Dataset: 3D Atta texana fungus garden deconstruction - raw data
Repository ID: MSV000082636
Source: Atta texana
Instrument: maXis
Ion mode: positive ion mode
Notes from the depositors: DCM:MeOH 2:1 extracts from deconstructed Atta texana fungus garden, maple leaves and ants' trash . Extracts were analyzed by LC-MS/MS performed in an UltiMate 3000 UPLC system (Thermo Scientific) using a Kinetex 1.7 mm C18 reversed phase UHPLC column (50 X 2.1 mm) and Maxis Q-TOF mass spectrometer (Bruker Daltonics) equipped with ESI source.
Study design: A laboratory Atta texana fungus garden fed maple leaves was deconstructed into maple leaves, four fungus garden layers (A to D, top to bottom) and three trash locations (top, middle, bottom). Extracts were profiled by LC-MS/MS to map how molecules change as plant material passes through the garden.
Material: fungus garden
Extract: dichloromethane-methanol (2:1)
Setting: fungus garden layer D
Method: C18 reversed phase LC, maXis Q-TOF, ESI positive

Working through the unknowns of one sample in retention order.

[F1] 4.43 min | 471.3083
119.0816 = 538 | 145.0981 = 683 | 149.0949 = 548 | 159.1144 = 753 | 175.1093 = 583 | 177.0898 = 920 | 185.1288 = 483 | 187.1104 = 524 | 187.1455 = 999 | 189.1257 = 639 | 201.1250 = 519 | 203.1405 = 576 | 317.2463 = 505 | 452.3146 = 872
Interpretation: The ion is C29H43O5+. A better scan would help confirm this. Much of the strong signal is not assigned to this ion.

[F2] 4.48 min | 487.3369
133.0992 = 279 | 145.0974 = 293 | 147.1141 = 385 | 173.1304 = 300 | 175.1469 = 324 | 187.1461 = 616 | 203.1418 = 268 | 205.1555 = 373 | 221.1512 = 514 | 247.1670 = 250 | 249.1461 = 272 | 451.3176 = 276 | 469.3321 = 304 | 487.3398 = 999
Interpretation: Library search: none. No formula scored well. Losses from the precursor: 2 H2O to 451.3176.

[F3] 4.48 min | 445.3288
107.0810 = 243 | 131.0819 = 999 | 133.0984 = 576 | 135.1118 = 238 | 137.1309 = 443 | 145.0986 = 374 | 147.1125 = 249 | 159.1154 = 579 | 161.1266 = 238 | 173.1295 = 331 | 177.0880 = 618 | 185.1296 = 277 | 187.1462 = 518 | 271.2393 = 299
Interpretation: Tentative composition C28H45O4+. A better scan would help confirm this. Much of the strong signal is not assigned to this ion.

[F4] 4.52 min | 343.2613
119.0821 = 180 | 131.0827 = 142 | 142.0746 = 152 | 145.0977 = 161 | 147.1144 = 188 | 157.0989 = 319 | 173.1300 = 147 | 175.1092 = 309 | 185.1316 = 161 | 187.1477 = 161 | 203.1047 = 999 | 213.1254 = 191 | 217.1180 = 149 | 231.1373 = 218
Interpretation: Tentative composition C23H35O2+. A better scan would help confirm this. Much of the strong signal is not assigned to this ion.

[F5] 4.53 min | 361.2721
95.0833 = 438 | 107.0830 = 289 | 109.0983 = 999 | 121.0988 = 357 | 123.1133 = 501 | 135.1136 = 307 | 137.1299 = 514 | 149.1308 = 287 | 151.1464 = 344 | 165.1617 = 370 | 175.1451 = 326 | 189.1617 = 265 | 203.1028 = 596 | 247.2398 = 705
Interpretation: Tentative composition C23H37O3+. This ion alone may not settle the call. Much of the strong signal is not assigned to this ion.

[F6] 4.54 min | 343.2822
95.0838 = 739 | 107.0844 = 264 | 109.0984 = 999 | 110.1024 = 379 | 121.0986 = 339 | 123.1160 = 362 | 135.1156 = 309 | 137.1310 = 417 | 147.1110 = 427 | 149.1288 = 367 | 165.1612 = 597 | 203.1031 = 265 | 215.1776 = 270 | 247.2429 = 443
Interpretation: The ion is C20H39O4+. A better scan would help confirm this. Much of the strong signal is not assigned to this ion.

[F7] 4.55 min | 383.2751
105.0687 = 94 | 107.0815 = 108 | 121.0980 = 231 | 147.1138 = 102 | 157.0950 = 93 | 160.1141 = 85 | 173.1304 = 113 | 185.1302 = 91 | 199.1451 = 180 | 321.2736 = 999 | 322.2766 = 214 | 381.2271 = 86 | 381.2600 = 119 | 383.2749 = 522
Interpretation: Tentative composition C20H40NaO5+. This ion alone may not settle the call.

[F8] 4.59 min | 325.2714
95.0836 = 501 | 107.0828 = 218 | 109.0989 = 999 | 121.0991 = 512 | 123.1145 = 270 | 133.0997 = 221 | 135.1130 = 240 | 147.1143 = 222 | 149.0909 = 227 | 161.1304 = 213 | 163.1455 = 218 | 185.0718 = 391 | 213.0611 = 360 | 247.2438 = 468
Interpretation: Tentative composition C20H37O3+. A better scan would help confirm this. Much of the strong signal is not assigned to this ion.

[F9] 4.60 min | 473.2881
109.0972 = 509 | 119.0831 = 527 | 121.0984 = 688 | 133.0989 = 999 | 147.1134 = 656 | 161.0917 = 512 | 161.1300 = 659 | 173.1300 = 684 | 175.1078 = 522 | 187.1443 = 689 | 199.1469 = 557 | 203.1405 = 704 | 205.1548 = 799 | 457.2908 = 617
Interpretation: Tentative composition C28H41O6+. A better scan would help confirm this. Much of the strong signal is not assigned to this ion.

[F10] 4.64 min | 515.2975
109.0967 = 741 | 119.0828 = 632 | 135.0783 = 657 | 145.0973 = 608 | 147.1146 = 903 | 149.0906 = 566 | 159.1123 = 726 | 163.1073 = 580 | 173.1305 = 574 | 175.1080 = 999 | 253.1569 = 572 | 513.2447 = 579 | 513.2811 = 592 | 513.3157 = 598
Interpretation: Tentative composition C28H44NaO7+.

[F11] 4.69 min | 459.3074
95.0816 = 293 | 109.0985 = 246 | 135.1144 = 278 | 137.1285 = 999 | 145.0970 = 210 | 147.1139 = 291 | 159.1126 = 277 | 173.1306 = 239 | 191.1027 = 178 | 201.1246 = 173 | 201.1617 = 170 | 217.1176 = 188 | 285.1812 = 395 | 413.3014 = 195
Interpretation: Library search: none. No formula scored well. Losses from the precursor: CH2O2 to 413.3014. By mass alone: 159.1126 C7H15N2O2+.

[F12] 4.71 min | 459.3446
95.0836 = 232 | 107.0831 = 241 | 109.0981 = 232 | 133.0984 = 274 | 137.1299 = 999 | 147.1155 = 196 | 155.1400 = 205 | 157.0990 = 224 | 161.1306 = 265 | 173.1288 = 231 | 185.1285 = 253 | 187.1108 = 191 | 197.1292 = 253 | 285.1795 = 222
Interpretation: The ion is C29H47O4+. A better scan would help confirm this. Much of the strong signal is not assigned to this ion.

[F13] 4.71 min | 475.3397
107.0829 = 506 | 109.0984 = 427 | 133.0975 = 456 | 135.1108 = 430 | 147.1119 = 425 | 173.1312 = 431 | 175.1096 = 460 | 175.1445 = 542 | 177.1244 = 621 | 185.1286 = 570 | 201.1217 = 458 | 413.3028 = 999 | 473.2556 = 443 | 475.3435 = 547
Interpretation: The ion is C29H47O5+. Much of the strong signal is not assigned to this ion.

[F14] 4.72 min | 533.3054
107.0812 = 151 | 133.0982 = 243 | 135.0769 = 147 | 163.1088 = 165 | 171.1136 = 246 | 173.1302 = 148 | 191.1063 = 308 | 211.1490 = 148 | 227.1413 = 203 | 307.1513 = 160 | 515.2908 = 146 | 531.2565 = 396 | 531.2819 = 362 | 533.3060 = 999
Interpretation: Tentative composition C28H46NaO8+. A better scan would help confirm this.

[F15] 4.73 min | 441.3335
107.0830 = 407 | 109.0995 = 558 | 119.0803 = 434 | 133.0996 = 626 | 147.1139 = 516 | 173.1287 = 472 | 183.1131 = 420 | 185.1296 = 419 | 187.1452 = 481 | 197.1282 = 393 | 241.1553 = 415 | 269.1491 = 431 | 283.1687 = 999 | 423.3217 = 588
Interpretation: Tentative composition C29H45O3+. A better scan would help confirm this. Much of the strong signal is not assigned to this ion.

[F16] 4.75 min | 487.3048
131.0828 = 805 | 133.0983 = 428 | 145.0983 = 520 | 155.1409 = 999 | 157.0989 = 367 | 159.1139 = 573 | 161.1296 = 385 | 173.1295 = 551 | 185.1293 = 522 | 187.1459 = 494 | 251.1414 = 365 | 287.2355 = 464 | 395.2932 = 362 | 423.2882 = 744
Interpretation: The ion is C29H43O6+. A better scan would help confirm this. Much of the strong signal is not assigned to this ion.

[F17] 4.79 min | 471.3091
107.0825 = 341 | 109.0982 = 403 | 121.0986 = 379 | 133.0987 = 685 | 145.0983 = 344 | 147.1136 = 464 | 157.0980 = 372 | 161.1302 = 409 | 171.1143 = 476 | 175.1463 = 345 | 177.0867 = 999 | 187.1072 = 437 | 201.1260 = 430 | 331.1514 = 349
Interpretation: Tentative composition C29H43O5+. A better scan would help confirm this. Much of the strong signal is not assigned to this ion.

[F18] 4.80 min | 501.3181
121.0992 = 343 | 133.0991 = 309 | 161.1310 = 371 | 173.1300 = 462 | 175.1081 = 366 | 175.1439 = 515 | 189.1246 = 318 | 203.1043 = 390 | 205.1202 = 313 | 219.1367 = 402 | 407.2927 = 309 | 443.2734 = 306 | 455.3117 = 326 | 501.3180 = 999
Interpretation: The ion is C30H45O6+. A better scan would help confirm this. Much of the strong signal is not assigned to this ion.

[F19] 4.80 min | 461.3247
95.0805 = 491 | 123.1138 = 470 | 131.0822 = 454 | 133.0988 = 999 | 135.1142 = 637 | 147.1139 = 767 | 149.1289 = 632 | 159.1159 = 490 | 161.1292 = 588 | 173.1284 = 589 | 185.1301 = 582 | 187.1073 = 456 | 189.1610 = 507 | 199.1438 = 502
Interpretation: The ion is C28H45O5+. Much of the strong signal is not assigned to this ion.

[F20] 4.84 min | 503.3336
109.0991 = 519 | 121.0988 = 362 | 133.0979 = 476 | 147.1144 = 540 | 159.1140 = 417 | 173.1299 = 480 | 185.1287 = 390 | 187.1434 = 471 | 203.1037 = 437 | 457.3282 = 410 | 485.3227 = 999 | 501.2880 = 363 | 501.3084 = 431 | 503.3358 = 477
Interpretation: Tentative composition C30H47O6+. A better scan would help confirm this. Much of the strong signal is not assigned to this ion.

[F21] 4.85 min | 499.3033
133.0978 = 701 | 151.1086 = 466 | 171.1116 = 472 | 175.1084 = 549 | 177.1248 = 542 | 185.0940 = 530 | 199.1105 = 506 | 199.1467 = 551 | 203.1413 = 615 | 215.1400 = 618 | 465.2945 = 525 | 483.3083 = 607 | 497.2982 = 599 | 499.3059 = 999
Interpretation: Tentative composition C30H43O6+. A better scan would help confirm this. Much of the strong signal is not assigned to this ion.

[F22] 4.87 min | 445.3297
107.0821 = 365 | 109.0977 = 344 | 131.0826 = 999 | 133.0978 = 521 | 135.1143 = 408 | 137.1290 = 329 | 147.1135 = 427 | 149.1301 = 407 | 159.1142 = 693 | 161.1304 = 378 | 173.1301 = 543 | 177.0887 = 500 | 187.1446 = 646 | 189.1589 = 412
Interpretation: The ion is C28H45O4+. A better scan would help confirm this. Much of the strong signal is not assigned to this ion.

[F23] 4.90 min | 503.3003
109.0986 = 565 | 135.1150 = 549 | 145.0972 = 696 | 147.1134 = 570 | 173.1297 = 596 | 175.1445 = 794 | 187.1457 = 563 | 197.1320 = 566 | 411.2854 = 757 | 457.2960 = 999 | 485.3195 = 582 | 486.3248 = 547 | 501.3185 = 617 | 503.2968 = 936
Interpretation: The ion is C29H43O7+. Much of the strong signal is not assigned to this ion.

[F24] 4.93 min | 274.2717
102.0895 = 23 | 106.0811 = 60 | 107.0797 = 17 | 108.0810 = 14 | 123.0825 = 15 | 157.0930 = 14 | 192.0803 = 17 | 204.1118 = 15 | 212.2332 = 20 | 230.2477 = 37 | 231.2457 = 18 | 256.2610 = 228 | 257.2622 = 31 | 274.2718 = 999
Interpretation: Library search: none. No formula scored well. Losses from the precursor: H2O to 256.2610.

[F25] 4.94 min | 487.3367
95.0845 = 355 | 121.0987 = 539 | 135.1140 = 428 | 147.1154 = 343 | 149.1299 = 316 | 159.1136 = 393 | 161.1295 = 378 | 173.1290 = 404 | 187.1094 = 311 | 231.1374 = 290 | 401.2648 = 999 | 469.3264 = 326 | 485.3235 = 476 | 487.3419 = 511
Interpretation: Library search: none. No formula scored well. Losses from the precursor: H2O to 469.3264.

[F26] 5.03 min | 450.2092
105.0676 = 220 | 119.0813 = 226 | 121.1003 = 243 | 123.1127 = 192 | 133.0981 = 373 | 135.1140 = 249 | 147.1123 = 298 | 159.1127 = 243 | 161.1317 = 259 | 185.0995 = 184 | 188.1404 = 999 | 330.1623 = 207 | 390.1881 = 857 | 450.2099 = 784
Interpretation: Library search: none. No formula scored well. Losses from the precursor: C2H4O2 to 390.1881. By mass alone: 161.1317 C12H17+, 159.1127 C7H15N2O2+, 147.1123 C6H15N2O2+, 119.0813 C4H11N2O2+.

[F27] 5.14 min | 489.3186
109.0988 = 682 | 133.0984 = 433 | 135.1122 = 471 | 145.0970 = 514 | 147.1140 = 425 | 157.0994 = 422 | 173.1299 = 642 | 177.1277 = 398 = C12H17O+ | 187.1446 = 659 | 189.1607 = 639 | 397.3136 = 727 | 443.3116 = 999 = C26H44NaO4+ (loss of CH2O2) | 453.3337 = 616 | 487.3134 = 482
Interpretation: Tentative composition C27H46NaO6+. Confidence 0.84.

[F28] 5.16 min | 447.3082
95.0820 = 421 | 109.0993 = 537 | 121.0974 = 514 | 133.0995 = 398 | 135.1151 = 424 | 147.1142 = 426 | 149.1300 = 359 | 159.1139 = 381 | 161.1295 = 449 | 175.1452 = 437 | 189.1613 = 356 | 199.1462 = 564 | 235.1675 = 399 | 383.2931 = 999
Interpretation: The ion is C27H43O5+. A better scan would help confirm this. Much of the strong signal is not assigned to this ion.

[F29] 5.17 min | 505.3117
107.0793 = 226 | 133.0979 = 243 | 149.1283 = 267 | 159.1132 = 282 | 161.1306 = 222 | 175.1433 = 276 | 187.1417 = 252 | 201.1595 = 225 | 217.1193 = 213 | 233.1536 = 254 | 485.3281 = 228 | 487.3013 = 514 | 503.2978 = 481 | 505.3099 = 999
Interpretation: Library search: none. No formula scored well. Losses from the precursor: H2O to 487.3013. By mass alone: 149.1283 C6H17N2O2+.
